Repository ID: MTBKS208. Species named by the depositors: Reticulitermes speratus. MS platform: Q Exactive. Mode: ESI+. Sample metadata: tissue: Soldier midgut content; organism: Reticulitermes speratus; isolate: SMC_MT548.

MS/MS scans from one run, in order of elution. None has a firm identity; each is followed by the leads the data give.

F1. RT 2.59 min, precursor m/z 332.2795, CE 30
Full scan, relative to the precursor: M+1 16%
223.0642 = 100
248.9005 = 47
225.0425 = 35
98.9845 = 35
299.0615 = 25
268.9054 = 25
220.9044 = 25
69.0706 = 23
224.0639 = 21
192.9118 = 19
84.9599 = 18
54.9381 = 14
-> Best ion formula, uncertain: C18H38NO4+. Much of the strong signal is not assigned to this ion.

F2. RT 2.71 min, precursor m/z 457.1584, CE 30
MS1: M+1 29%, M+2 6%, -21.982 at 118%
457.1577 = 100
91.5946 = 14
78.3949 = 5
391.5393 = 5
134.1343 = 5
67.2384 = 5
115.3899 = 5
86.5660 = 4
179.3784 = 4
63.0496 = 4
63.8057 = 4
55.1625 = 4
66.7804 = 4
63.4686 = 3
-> Composition C21H26N2NaO8+; not identified further. This ion alone may not settle the call.

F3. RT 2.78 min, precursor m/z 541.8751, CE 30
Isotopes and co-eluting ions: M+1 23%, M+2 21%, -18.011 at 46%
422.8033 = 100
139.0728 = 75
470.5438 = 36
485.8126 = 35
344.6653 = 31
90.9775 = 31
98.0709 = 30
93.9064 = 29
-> Likely inorganic or metal-containing ion.

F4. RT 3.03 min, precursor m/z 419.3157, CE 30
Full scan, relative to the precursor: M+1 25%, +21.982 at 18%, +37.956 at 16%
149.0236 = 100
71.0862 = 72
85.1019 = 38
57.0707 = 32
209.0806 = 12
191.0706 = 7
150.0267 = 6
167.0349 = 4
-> C26H43O4+; most likely C26H42O4 as [M+H]+. No structure assigned.
Peaks:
  209.0806 C11H13O4+
  191.0706 C11H11O3+
  167.0349 C8H7O4+
  149.0236 C8H5O3+
  85.1019 C6H13+
  71.0862 C5H11+
  57.0707 C4H9+
Candidates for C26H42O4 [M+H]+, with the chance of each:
  Diisononyl phthalate, CC(C)CCCCCCOC(=O)c1ccccc1C(=O)OCCCCCCC(C)C (30%)
  Bis(3,5,5-trimethylhexyl) phthalate, CC(CCOC(=O)c1ccccc1C(=O)OCCC(C)CC(C)(C)C)CC(C)(C)C (5%)
  bis(2,4-dimethylheptyl) benzene-1,2-dicarboxylate, CCCC(C)CC(C)COC(=O)c1ccccc1C(=O)OCC(C)CC(C)CCC (3%)
  not listed (62%)

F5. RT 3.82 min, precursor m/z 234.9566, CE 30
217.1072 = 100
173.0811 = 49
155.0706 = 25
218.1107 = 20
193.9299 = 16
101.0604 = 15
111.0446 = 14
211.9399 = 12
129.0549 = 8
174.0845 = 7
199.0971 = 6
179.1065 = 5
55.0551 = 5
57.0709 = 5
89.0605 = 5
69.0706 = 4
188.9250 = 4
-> No formula scored well. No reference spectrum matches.

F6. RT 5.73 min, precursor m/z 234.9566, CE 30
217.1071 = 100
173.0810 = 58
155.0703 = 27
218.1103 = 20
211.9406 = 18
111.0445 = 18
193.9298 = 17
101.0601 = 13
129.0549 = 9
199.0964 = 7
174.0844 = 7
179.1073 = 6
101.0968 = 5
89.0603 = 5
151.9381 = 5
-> No formula scored well. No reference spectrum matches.

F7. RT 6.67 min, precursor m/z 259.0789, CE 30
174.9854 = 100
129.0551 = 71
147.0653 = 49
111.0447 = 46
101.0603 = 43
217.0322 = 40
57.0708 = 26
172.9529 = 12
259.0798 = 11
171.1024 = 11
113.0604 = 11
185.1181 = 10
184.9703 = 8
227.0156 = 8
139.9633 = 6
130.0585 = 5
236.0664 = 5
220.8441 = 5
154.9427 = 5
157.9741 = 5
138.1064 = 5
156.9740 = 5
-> Neutral losses: C3H6 to 217.0322. Candidate ion formulas, none certain: C9H16NaO7+, score 0.28. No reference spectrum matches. The spectrum may be mixed.

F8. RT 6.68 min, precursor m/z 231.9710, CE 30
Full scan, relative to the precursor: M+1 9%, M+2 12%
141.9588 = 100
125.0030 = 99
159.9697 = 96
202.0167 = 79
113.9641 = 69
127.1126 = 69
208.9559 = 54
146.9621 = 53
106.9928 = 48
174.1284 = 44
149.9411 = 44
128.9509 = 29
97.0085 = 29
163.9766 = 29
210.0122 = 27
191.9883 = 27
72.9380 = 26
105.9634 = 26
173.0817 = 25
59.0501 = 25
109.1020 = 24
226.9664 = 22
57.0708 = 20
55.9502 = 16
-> No formula scored well. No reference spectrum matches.
